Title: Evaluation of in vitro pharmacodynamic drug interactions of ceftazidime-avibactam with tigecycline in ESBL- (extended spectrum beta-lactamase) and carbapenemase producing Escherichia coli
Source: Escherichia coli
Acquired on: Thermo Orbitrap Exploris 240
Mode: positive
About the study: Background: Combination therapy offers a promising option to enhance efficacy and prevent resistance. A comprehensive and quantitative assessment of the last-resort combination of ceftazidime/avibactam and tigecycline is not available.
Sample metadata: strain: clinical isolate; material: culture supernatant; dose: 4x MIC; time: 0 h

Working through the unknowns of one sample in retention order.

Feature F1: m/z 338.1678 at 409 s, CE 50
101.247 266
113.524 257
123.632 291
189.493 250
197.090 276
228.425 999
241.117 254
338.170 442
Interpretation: The ion is C14H25N3NaO5+. This scan alone may not settle the call. Some main peaks are unassigned, so the spectrum may be mixed.

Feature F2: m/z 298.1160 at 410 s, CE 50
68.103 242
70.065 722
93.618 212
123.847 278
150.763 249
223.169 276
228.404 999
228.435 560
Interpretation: The ion is C11H21KN3O4+. This ion alone may not settle the call. Some main peaks are unassigned, so the spectrum may be mixed.

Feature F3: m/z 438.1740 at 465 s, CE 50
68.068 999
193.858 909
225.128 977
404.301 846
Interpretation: Best ion formula, uncertain: C17H29KN5O6+. This ion alone may not settle the call. Some main peaks are unassigned, so the spectrum may be mixed.

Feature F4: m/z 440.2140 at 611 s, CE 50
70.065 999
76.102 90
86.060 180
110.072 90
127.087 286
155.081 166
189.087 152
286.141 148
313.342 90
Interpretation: [M+H]+ of C19H29N5O7; a weak lead is NCC(=O)N1CCCC1C(=O)N1CC(O)CC1C(=O)NCC(=O)N1CCCC1C(=O)O or something close to it. Class: Polypeptides.
Candidates for C19H29N5O7 [M+H]+, with the chance of each: 0.37 NCC(=O)N1CCCC1C(=O)N1CC(O)CC1C(=O)NCC(=O)N1CCCC1C(=O)O; 0.63 none of these
Peak formulas, by exact mass: 70.065: C4H8N+; 86.060: C4H8NO+; 110.072: C5H8N3+; 127.087: C6H11N2O+; 155.081: C7H11N2O2+; 189.087: C7H13N2O4+; 286.141: C14H22O6+•

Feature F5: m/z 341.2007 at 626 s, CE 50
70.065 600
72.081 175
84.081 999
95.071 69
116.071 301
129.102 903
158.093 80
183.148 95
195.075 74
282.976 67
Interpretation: [M+H]+ of C15H25N5O4; a weak lead is CC(C)CC(N)C(=O)NC(C)C(=O)NC(Cc1cnc[nH]1)C(=O)O or something close to it. What was isolated is the M+1 isotope of that ion.

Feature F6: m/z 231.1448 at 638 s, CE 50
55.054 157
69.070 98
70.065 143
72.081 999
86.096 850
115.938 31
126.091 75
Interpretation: Best ion formula, uncertain: C9H19N4O3+. The spectrum may be mixed.
Peak formulas, by exact mass: 55.054: C4H7+; 69.070: C5H9+; 70.065: C4H8N+; 72.081: C4H10N+; 86.096: C5H12N+; 126.091: C7H12NO+

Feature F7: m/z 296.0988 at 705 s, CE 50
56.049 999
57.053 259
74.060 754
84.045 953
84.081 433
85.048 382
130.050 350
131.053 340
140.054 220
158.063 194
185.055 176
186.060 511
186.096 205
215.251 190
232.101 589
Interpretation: C10H19N2O6S+; most likely C10H18N2O6S as [M+H]+. No structure assigned. Class: Carboxylic acids and derivatives. What was isolated is the M+1 isotope of that ion.

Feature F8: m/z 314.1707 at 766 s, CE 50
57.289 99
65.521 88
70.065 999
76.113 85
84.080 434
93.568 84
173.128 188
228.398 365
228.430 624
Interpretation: The ion is C14H24N3O5+.
Peak formulas, by exact mass: 70.065: C4H8N+; 84.080: C5H10N+; 173.128: C8H17N2O2+

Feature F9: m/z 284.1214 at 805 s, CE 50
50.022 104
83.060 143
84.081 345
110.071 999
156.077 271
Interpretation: C10H19N3NaO5+; most likely C10H19N3O5 as [M+Na]+. No structure assigned. This ion alone may not settle the call.
Peak formulas, by exact mass: 83.060: C4H7N2+; 84.081: C5H10N+; 110.071: C5H8N3+; 156.077: C6H10N3O2+

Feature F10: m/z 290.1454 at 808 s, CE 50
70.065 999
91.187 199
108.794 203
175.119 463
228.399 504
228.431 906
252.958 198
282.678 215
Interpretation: Best ion formula, uncertain: C10H20N5O5+. Some main peaks are unassigned, so the spectrum may be mixed.

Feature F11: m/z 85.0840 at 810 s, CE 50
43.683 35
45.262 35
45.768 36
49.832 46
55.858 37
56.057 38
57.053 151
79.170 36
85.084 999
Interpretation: The ion is C5H10N+. What was isolated is the M+1 isotope of that ion.

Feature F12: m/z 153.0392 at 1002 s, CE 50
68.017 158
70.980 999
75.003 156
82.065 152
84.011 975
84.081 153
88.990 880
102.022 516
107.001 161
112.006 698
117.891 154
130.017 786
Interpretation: Low-mass fragments fit 82.065 C5H8N+. The spectrum may be mixed.
